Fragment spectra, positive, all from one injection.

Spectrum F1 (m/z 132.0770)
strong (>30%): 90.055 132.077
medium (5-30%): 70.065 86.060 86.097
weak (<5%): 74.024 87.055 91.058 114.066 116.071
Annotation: [M+H]+ of C4H9N3O2, probably Creatine, CN(CC(=O)O)C(=N)N. Class: Carboxylic acids and derivatives. Estimated probability 0.89. tR 0.3 min.
Candidates for C4H9N3O2 [M+H]+, with the chance of each: Creatine, CN(CC(=O)O)C(=N)N: 89%; not listed: 11%

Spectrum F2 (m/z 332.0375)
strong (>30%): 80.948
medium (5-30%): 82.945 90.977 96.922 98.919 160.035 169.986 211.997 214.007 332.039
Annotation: Reads as inorganic or metal-containing ion. Estimated probability 0.65. tR 0.3 min.

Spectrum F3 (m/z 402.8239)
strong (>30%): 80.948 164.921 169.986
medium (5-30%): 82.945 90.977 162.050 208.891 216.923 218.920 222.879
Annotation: Reads as inorganic or metal-containing ion. Estimated probability 0.80. tR 0.3 min.

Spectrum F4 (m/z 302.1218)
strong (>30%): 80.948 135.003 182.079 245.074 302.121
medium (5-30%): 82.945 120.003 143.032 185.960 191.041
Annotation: Ion formula C11H21NNaO7+; adduct and structure open. tR 0.3 min.

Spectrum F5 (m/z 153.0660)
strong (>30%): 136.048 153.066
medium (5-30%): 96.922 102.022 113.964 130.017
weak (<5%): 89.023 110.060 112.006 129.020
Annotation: Likely formula C7H8N2O2 ([M+H]+, ion C7H9N2O2+). tR 0.3 min.

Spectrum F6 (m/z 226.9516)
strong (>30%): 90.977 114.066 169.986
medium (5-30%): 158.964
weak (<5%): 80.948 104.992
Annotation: Reads as inorganic or metal-containing ion. Estimated probability 0.80. tR 0.3 min.

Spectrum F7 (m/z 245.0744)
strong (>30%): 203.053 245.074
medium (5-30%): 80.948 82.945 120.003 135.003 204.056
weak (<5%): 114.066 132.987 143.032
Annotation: Tentative composition C7H14N2NaO6+. Estimated probability 0.70. tR 0.3 min.
Candidates for C7H14N2O6 [M+Na]+, with the chance of each: NC(=O)NC1OC(CO)C(O)C(O)C1O: 33%; not listed: 67%

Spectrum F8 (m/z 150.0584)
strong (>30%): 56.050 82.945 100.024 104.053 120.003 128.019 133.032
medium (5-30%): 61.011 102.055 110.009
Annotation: Losses from the precursor: NH3 to 133.032, CH2O2 to 104.053, CH4S to 102.055. Best structure, with high confidence: Methionine, CSCCC(N)C(=O)O (C5H11NO2S, [M+H]+). Class: Carboxylic acids and derivatives. Estimated probability 0.94. tR 0.3 min.
Candidates for C5H11NO2S [M+H]+, with the chance of each: Methionine, CSCCC(N)C(=O)O: 94%; not listed: 6%

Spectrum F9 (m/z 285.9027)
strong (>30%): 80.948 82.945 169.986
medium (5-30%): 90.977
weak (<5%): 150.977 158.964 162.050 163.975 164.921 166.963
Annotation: Reads as inorganic or metal-containing ion. Estimated probability 0.80. tR 0.3 min.

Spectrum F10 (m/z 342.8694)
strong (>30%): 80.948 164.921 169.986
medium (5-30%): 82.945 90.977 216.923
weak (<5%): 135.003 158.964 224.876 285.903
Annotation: Reads as inorganic or metal-containing ion. Estimated probability 0.80. tR 0.3 min.

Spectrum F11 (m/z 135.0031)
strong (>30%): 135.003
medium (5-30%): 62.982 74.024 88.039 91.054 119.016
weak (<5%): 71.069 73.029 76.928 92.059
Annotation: Unknown. tR 0.3 min.

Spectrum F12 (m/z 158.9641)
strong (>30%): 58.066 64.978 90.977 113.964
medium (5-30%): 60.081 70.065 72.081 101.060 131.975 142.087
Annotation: Reads as inorganic or metal-containing ion. This scan alone may not settle the call. Estimated probability 0.78. tR 0.3 min.

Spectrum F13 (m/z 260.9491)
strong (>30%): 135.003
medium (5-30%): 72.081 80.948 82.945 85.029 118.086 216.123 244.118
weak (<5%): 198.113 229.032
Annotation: Not annotated. tR 0.3 min.

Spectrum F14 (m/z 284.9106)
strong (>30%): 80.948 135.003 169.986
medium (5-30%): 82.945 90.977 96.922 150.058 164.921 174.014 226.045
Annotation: Likely salt cluster ion: C3H3O6ClNa5+. This scan alone may not settle the call. Estimated probability 0.90. tR 0.3 min.

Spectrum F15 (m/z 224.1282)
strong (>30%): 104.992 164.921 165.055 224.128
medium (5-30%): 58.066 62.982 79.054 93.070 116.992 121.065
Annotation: Losses from the precursor: C3H9N to 165.055. Tentative composition C12H18NO3+. Much of the strong signal is not assigned to this ion. tR 0.3 min.

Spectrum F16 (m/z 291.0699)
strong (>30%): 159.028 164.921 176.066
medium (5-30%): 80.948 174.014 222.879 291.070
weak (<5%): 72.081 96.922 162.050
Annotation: Losses from the precursor: C5H8O4 to 159.028. [M+Na]+ of C10H12N4O5, probably Inosine, O=c1nc[nH]c2c1ncn2C1OC(CO)C(O)C1O. Estimated probability 0.81. tR 0.4 min.
Candidates for C10H12N4O5 [M+Na]+, with the chance of each: Inosine, O=c1nc[nH]c2c1ncn2C1OC(CO)C(O)C1O: 81%; Allopurinol riboside, OCC1OC(n2ncc3c(O)ncnc32)C(O)C1O: 3%; not listed: 16%

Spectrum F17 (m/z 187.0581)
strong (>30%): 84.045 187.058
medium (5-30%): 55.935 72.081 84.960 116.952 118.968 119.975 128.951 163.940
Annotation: By mass alone: 84.045 C4H6NO+. tR 0.4 min.

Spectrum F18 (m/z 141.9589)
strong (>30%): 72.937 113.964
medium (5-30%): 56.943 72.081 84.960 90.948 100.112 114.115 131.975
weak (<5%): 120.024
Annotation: Reads as inorganic or metal-containing ion. Estimated probability 0.80. tR 0.4 min.

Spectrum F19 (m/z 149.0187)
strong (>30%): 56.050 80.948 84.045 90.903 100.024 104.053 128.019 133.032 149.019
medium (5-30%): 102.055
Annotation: No annotation. tR 0.5 min.

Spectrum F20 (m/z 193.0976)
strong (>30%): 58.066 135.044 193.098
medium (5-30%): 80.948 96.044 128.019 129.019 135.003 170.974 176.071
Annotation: Losses from the precursor: NH3 to 176.071. Tentative composition C10H13N2O2+. Estimated probability 0.51. tR 0.5 min.
Candidates for C10H12N2O2 [M+H]+, with the chance of each: cotinine N-oxide, CN1C(=O)CCC1c1ccc[n+]([O-])c1: 24%; 3-Hydroxycotinine, CN1C(=O)C(O)CC1c1cccnc1: 4%; not listed: 72%

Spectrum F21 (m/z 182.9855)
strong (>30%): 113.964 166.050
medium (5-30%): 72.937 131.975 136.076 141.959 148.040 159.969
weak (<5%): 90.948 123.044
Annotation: Reads as inorganic or metal-containing ion. Estimated probability 0.80. tR 0.5 min.

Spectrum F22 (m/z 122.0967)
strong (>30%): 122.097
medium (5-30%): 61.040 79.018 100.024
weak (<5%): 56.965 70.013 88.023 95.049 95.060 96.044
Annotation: Ion formula C8H12N+; adduct and structure open. This scan alone may not settle the call. tR 0.5 min.

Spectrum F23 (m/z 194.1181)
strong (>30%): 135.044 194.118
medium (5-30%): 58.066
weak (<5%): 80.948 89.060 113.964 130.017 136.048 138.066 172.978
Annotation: Losses from the precursor: C3H9N to 135.044. Tentative composition C11H16NO2+. Estimated probability 0.66. tR 0.5 min.
Candidates for C11H16NO2 [M]+, with the chance of each: (3-carboxyphenyl)methyl-trimethylazanium, C[N+](C)(C)Cc1cccc(C(=O)O)c1: 39%; (4-carboxyphenyl)methyl-trimethylazanium, C[N+](C)(C)Cc1ccc(C(=O)O)cc1: 5%; not listed: 56%

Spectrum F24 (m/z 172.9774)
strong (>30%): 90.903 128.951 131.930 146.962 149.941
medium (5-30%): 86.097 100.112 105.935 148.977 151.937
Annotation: Reads as inorganic or metal-containing ion. Estimated probability 0.80. tR 0.5 min.

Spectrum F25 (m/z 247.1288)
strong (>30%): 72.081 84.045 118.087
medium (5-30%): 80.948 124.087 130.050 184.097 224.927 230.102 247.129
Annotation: Losses from the precursor: NH3 to 230.102, C5H7NO3 to 118.087. Tentatively gamma-glutamylvaline, CC(C)C(NC(=O)CCC(N)C(=O)O)C(=O)O (C10H18N2O5, [M+H]+). Class: Carboxylic acids and derivatives. Estimated probability 0.68. tR 0.5 min.
Candidates for C10H18N2O5 [M+H]+, with the chance of each: gamma-glutamylvaline, CC(C)C(NC(=O)CCC(N)C(=O)O)C(=O)O: 68%; 2-amino-5-[[(1S)-1-carboxybutyl]amino]-5-oxopentanoic acid, CCCC(NC(=O)CCC(N)C(=O)O)C(=O)O: 4%; not listed: 28%

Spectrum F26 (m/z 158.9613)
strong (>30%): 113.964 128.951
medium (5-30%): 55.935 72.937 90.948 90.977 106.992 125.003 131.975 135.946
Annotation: Reads as inorganic or metal-containing ion. Estimated probability 0.80. tR 0.5 min.

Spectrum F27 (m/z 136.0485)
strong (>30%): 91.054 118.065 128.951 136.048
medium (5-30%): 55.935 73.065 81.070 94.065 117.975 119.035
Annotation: By mass alone: 81.070 C6H9+, 73.065 C4H9O+. tR 0.5 min.

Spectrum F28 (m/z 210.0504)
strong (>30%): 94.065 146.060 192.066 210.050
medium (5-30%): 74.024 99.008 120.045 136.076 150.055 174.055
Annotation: By mass alone: 99.008 C4H3O3+, 74.024 C2H4NO2+. tR 0.5 min.

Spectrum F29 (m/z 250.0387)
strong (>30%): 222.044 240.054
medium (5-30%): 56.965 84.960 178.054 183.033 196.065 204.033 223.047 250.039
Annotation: Likely calcium adduct ion: CaC10H12NO4+. Estimated probability 0.67. tR 0.5 min.

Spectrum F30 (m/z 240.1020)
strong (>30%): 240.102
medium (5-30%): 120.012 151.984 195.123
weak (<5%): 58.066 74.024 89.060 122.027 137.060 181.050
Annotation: By mass alone: 89.060 C4H9O2+, 74.024 C2H4NO2+, 58.066 C3H8N+. tR 0.5 min.

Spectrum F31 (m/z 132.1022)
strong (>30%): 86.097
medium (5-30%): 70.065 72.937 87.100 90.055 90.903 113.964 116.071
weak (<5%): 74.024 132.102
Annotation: Losses from the precursor: CH2O2 to 86.097. Tentatively Leucine, CC(C)CC(N)C(=O)O or a related isomer (C6H13NO2, [M+H]+). Class: Carboxylic acids and derivatives. Estimated probability 0.68. tR 0.6 min.
Candidates for C6H13NO2 [M+H]+, with the chance of each: Leucine, CC(C)CC(N)C(=O)O: 68%; Isoleucine, CCC(C)C(N)C(=O)O: 3%; not listed: 29%

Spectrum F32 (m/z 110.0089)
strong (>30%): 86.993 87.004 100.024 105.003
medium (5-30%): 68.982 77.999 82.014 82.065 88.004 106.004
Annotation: Likely magnesium adduct ion: MgC3H4NO2+. Estimated probability 0.96. tR 0.6 min.

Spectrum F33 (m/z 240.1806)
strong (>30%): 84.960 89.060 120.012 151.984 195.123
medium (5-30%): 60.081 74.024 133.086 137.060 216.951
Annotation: Losses from the precursor: C2H7N to 195.123. Tentative composition C10H26NO5+. tR 0.6 min.

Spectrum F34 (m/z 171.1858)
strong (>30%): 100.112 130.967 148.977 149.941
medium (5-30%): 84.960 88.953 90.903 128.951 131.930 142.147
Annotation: Likely formula C10H22N2 ([M+H]+, ion C10H23N2+). Much of the strong signal is not assigned to this ion. tR 0.6 min.

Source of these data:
Organism: Homo sapiens
Instrument: Q Exactive
Material: serum
Project: U19 T1000 Serum Untargeted Metabolomics
